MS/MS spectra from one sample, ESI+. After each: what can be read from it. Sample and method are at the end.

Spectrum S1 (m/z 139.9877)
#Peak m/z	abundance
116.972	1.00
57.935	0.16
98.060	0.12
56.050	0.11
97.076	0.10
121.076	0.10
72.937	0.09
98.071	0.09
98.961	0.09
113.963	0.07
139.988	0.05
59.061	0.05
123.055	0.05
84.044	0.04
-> Likely inorganic or metal-containing ion. A better scan would help confirm this. (p = 0.78). RT = 5.8 min

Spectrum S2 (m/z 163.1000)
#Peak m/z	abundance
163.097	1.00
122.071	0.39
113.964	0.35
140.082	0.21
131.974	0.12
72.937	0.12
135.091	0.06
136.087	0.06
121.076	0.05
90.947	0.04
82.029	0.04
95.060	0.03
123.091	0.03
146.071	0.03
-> Not annotated. RT = 5.8 min

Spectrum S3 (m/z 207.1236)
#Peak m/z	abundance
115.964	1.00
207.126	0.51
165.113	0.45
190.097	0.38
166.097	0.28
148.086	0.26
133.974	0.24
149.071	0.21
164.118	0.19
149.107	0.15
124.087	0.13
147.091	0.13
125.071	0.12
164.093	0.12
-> Precursor loses NH3 to 190.097, C2H2O to 165.113, HNCO to 164.118. RT = 5.8 min

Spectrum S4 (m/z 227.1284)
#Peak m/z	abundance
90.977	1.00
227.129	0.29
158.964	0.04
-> Ion formula probably C13H15N4+. This ion alone may not settle the call. Much of the strong signal is not assigned to this ion. RT = 5.8 min

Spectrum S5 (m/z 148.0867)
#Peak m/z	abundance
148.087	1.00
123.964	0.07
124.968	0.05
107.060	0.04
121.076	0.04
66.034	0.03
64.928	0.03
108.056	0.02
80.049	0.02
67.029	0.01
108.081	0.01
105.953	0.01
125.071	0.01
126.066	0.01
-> Ion formula C8H10N3+; adduct and structure open. (p = 1.00). RT = 5.8 min.
Peak formulas, by exact mass: 148.087 precursor | 121.076 C7H9N2+ | 108.081 C7H10N+ | 108.056 C5H6N3+ | 107.060 C6H7N2+ | 80.049 C5H6N+ | 67.029 C3H3N2+ | 66.034 C4H4N+

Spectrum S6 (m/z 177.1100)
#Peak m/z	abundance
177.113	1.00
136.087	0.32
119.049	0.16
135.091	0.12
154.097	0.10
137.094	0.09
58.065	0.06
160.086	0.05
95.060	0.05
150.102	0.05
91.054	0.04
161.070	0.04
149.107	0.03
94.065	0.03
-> No annotation. RT = 5.8 min

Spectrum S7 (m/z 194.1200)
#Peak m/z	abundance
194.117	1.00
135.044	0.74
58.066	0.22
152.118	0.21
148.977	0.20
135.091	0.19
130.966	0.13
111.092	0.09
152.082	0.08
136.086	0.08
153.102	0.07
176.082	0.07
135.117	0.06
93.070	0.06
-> No annotation. RT = 5.8 min

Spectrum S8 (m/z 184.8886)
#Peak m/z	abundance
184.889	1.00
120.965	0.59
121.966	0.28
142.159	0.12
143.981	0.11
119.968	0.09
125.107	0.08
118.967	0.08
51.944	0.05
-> Likely inorganic or metal-containing ion. (p = 0.80). RT = 5.8 min

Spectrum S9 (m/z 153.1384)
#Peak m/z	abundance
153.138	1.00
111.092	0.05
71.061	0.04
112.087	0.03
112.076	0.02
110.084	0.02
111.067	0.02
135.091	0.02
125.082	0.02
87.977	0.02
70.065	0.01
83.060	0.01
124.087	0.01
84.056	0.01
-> Ion formula probably C9H17N2+. RT = 5.8 min

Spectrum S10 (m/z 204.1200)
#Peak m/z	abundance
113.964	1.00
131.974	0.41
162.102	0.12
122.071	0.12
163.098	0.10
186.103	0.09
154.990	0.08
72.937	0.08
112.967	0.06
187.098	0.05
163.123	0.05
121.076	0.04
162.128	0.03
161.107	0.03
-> No confident match or formula. RT = 5.9 min

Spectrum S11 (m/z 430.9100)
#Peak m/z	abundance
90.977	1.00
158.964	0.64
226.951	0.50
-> Likely inorganic or metal-containing ion. (p = 0.80). RT = 5.9 min

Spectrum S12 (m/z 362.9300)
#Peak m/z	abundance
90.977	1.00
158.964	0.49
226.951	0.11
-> Probably not a sample metabolite as such: salt cluster ion, C2H9O10SNa6+. (p = 0.97). RT = 5.9 min

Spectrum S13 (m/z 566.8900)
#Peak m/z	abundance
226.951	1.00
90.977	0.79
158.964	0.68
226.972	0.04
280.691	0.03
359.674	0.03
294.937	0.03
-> Likely inorganic or metal-containing ion. (p = 0.80). RT = 5.9 min

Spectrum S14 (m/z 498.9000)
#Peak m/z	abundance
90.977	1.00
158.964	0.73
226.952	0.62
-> Probably not a sample metabolite as such: salt cluster ion, C7H3O10F6Na6+. (p = 0.96). RT = 5.9 min

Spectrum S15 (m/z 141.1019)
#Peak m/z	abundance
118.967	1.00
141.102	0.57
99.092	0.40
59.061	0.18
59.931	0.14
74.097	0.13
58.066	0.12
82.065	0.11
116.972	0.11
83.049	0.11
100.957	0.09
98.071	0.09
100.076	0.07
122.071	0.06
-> Ion formula C7H13N2O+; adduct and structure open. A better scan would help confirm this. RT = 5.9 min

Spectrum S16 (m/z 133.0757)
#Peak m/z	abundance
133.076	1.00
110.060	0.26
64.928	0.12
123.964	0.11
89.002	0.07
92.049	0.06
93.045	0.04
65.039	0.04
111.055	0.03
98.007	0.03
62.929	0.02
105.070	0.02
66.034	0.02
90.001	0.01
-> Ion formula probably C8H9N2+. This ion alone may not settle the call. RT = 5.9 min

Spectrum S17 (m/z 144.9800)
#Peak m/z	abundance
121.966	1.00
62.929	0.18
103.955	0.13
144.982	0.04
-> Likely inorganic or metal-containing ion. A better scan would help confirm this. (p = 0.78). RT = 5.9 min

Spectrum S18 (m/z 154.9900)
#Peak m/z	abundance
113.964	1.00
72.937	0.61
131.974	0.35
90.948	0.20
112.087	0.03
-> Likely inorganic or metal-containing ion. (p = 0.80). RT = 5.9 min

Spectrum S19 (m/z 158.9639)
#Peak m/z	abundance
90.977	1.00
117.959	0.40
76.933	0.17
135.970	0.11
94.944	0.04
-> Likely inorganic or metal-containing ion. (p = 0.80). RT = 5.9 min

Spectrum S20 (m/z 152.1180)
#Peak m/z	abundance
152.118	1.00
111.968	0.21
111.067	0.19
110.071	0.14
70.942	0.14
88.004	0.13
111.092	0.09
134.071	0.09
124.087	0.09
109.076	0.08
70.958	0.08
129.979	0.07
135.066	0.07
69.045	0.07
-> Ion formula probably C8H14N3+. RT = 5.9 min

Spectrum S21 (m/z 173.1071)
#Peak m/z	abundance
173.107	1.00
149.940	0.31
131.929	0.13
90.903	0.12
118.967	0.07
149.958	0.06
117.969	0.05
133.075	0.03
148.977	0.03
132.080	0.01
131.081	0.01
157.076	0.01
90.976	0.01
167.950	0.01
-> Likely inorganic or metal-containing ion. (p = 0.80). RT = 5.9 min

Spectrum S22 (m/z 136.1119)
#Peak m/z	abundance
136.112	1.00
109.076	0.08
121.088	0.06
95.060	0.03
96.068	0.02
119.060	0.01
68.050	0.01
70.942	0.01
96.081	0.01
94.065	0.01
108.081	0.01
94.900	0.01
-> Ion formula C9H14N+; adduct and structure open. RT = 5.9 min

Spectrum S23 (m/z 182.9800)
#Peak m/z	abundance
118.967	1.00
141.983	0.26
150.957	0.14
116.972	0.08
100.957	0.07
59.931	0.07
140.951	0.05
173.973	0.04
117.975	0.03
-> Likely inorganic or metal-containing ion. (p = 0.80). RT = 5.9 min

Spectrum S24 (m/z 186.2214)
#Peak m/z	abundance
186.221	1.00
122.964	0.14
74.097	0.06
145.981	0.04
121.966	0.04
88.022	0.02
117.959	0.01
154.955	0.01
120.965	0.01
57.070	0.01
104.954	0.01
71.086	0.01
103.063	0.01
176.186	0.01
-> Ion formula probably C12H28N+. RT = 5.9 min

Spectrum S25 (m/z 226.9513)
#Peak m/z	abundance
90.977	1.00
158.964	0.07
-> Probably not a sample metabolite as such: salt cluster ion, C3H3O6Na4+. (p = 0.97). RT = 5.9 min

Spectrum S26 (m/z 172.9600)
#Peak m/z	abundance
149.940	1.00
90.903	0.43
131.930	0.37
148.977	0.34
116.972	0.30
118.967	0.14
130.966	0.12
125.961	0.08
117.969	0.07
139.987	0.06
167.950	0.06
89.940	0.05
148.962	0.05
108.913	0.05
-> Likely inorganic or metal-containing ion. (p = 0.80). RT = 5.9 min

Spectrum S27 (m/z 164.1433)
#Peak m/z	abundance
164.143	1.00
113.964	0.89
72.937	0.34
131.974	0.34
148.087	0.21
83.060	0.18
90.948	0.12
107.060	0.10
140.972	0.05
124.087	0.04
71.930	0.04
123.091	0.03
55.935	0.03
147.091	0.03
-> Likely inorganic or metal-containing ion. A better scan would help confirm this. (p = 0.78). RT = 5.9 min

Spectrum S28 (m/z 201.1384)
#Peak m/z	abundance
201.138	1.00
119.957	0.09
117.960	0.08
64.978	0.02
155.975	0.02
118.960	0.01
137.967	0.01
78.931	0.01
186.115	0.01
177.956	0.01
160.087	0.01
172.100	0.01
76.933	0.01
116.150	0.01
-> Likely inorganic or metal-containing ion. (p = 0.80). RT = 6.0 min

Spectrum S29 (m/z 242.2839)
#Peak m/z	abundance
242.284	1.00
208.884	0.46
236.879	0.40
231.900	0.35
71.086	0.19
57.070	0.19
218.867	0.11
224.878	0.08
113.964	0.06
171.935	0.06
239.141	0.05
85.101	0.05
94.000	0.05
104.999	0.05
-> Ion formula C16H36N+; adduct and structure open. RT = 6.0 min

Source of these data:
Mass spectrometer: Q Exactive
Sample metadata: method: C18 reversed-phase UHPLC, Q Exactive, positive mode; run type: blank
Project: SEED - Rat Cecum
Keywords: SEED, CMI, rat, cecum
Repository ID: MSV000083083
